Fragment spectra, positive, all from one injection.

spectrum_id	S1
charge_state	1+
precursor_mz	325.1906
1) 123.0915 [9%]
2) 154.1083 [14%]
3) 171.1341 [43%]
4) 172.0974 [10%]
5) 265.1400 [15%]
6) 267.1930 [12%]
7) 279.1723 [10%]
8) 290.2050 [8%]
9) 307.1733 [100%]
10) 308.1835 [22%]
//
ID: Best ion formula, uncertain: C20H25N2O2+. Some main peaks are unassigned, so the spectrum may be mixed. RT = 186 s

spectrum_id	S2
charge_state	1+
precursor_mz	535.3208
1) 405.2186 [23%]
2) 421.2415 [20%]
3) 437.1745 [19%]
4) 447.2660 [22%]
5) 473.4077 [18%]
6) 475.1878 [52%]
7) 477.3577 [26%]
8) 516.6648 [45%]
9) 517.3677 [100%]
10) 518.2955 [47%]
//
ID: Best ion formula, uncertain: C28H48NaO8+. Another ion of the same compound would help confirm this. Some main peaks are unassigned, so the spectrum may be mixed. RT = 227 s

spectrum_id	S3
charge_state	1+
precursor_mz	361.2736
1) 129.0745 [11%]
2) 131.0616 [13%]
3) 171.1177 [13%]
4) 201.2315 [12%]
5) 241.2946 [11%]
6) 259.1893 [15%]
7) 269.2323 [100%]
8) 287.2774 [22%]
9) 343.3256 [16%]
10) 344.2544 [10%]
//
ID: Best ion formula, uncertain: C23H37O3+. Some main peaks are unassigned, so the spectrum may be mixed. RT = 327 s

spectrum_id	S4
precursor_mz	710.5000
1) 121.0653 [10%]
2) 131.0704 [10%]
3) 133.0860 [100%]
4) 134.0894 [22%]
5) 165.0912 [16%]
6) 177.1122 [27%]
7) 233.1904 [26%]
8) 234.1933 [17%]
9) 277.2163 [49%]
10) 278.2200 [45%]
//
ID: Fragments with one fitting formula: 133.0860 C6H13O3+, 131.0704 C6H11O3+, 121.0653 C8H9O+. RT = 340 s

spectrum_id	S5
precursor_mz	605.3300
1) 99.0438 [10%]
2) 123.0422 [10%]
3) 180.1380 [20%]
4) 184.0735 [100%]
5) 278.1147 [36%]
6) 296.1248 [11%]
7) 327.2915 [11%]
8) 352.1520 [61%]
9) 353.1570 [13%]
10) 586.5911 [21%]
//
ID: Unknown. RT = 641 s

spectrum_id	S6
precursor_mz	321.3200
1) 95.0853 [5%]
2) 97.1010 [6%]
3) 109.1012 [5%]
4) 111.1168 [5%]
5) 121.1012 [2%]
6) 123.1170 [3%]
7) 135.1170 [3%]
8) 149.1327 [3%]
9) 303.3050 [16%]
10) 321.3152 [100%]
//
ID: Fragments with one fitting formula: 121.1012 C9H13+, 111.1168 C8H15+, 109.1012 C8H13+, 97.1010 C7H13+, 95.0853 C7H11+. RT = 841 s

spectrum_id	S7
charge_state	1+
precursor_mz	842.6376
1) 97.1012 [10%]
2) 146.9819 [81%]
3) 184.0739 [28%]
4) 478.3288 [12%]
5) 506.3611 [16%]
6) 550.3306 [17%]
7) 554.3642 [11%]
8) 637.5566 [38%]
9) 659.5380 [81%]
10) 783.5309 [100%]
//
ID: Fragments with one fitting formula: 97.1012 C7H13+. RT = 1207 s

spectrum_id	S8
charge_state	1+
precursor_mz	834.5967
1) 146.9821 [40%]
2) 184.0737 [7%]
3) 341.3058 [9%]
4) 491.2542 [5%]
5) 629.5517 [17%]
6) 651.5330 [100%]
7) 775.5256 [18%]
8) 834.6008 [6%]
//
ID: Best ion formula, uncertain: C46H86NNaO8P+. (p = 0.59). RT = 1308 s.
Peak formulas, by exact mass: 834.6008 precursor; 775.5256 C43H77NaO8P+ loss of C3H9N; 629.5517 C41H73O4+; 491.2542 C25H41NaO6P+; 341.3058 C21H41O3+; 146.9821 C2H5NaO4P+

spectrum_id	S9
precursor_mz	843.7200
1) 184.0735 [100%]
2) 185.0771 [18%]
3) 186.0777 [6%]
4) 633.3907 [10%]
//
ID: A weak lead: SM 44:2;O2, C49H97N2O6P, [M+H]+. What was isolated is the M+2 isotope of that ion. (p = 0.60). RT = 1449 s

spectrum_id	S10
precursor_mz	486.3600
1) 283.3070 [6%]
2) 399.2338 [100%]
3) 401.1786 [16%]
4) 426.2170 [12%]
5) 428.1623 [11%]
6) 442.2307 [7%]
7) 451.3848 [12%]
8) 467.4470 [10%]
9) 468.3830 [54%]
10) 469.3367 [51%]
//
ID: Best ion formula, uncertain: C30H48NO4+. A better scan would help confirm this. RT = 1801 s

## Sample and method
Organism: Homo sapiens
Acquired on: LTQ Velos ETD
Run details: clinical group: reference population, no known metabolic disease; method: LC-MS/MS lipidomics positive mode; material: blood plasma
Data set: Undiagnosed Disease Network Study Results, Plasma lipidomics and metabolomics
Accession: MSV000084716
